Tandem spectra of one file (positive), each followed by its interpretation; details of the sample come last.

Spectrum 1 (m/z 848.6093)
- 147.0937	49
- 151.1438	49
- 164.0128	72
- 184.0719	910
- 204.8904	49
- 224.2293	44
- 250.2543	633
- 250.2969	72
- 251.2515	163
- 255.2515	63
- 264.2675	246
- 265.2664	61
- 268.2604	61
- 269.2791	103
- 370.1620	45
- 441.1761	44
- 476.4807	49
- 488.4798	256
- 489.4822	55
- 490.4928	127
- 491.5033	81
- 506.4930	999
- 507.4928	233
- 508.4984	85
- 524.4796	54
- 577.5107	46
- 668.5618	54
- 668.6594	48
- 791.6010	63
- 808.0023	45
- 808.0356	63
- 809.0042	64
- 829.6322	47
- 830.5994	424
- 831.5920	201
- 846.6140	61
Tentative composition C49H87NO8P+. It comes off at 10.0 min.
Annotated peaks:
- 830.5994: C49H85NO7P+ (H2O lost)
- 524.4796: C36H62NO+
- 507.4928: C37H63+
- 506.4930: C33H64NO2+
- 490.4928: C33H64NO+
- 488.4798: C33H62NO+
- 476.4807: C32H62NO+
- 268.2604: C17H34NO+
- 264.2675: C18H34N+
- 184.0719: C5H15NO4P+

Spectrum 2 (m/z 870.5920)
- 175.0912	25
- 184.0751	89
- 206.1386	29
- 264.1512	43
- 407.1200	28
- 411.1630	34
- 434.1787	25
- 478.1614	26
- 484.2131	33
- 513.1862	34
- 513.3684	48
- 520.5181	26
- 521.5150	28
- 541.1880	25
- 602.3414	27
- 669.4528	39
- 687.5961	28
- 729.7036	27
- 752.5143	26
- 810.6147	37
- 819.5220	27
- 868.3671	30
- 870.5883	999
Tentative composition C49H86NNaO8P+. Another ion of the same compound would help confirm this. It comes off at 10.1 min.

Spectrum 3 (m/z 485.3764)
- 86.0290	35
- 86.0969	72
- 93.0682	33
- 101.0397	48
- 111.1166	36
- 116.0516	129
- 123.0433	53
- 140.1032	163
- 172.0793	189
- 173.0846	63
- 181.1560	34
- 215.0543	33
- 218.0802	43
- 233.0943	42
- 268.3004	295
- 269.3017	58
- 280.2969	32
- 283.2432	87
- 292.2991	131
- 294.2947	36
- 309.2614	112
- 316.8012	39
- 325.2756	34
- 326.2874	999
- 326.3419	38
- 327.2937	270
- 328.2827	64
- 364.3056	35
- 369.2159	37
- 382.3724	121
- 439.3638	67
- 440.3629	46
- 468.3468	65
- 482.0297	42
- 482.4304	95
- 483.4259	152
Low-mass fragments fit 86.0969 C5H12N+. Tentative formulas, best first: C27H53N2O3S+ (score 0.42, explains 49%). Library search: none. It comes off at 10.1 min.

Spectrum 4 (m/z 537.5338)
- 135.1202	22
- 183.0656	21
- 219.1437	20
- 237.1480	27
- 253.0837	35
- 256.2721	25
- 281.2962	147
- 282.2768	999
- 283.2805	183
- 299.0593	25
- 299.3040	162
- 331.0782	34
Tentatively N-[2-(hexadecanoylamino)ethyl]hexadecanamide, CCCCCCCCCCCCCCCC(=O)NCCNC(=O)CCCCCCCCCCCCCCC or a related isomer (C34H68N2O2, [M+H]+). Class: Fatty Acyls. This scan alone may not settle the call. It comes off at 10.1 min.
Chance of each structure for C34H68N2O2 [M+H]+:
- N-[2-(hexadecanoylamino)ethyl]hexadecanamide, CCCCCCCCCCCCCCCC(=O)NCCNC(=O)CCCCCCCCCCCCCCC 59%
- none of these 41%
Annotated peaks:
- 299.3040: C18H39N2O+
- 282.2768: C18H36NO+

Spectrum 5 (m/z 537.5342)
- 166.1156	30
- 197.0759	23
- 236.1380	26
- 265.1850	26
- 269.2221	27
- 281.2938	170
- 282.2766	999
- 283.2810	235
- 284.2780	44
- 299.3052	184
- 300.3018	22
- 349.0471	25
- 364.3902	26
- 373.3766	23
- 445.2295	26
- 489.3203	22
Tentatively N-[2-(hexadecanoylamino)ethyl]hexadecanamide, CCCCCCCCCCCCCCCC(=O)NCCNC(=O)CCCCCCCCCCCCCCC or a related isomer (C34H68N2O2, [M+H]+). Class: Fatty Acyls. It comes off at 10.1 min.
Chance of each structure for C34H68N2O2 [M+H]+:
- N-[2-(hexadecanoylamino)ethyl]hexadecanamide, CCCCCCCCCCCCCCCC(=O)NCCNC(=O)CCCCCCCCCCCCCCC 67%
- none of these 33%
Annotated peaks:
- 299.3052: C18H39N2O+
- 282.2766: C18H36NO+
- 281.2938: C18H37N2+

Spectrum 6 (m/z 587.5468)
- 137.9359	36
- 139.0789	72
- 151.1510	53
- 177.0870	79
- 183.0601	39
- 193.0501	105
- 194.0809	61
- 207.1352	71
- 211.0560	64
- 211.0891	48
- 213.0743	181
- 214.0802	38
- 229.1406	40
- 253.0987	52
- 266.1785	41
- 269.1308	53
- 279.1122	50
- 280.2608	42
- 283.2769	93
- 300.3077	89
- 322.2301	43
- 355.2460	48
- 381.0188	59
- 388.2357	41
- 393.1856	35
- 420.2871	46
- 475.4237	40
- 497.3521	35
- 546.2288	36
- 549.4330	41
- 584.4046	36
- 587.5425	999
The ion is C36H72N2NaO2+. Another ion of the same compound would help confirm this. It comes off at 10.2 min.

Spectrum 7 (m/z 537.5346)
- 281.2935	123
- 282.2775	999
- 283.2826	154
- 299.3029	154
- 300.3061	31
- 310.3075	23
Tentatively N-[2-(hexadecanoylamino)ethyl]hexadecanamide, CCCCCCCCCCCCCCCC(=O)NCCNC(=O)CCCCCCCCCCCCCCC or a related isomer (C34H68N2O2, [M+H]+). Class: Fatty Acyls. It comes off at 10.2 min.
Chance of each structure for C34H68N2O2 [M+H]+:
- N-[2-(hexadecanoylamino)ethyl]hexadecanamide, CCCCCCCCCCCCCCCC(=O)NCCNC(=O)CCCCCCCCCCCCCCC 68%
- none of these 32%
Annotated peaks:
- 299.3029: C18H39N2O+
- 282.2775: C18H36NO+
- 281.2935: C18H37N2+

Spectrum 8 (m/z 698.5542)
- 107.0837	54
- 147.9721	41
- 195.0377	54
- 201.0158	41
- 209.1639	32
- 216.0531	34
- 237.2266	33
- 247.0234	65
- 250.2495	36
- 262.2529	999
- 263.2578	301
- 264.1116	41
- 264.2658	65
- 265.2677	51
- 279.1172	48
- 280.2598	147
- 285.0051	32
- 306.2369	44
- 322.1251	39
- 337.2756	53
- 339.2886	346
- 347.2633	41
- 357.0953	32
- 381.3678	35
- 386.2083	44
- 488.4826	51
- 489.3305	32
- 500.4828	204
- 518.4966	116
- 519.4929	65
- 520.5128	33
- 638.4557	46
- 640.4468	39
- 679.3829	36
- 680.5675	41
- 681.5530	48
Tentatively the lipid HexCer 34:2;O2 (C40H75NO8, [M+H]+). It comes off at 10.2 min.
Annotated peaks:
- 519.4929: C38H63+
- 500.4828: C34H62NO+
- 488.4826: C33H62NO+
- 339.2886: C21H39O3+
- 264.2658: C18H34N+
- 262.2529: C18H32N+

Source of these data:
Sample origin: Homo sapiens
Mass spectrometer: maXis
Sample: clinical group: cystic fibrosis; extract: ethyl acetate and methanol; material: sputum; method: Bruker maXis Impact II, C18 reversed-phase LC-MS/MS
Dataset: Longitudinal CF Sputum Samples
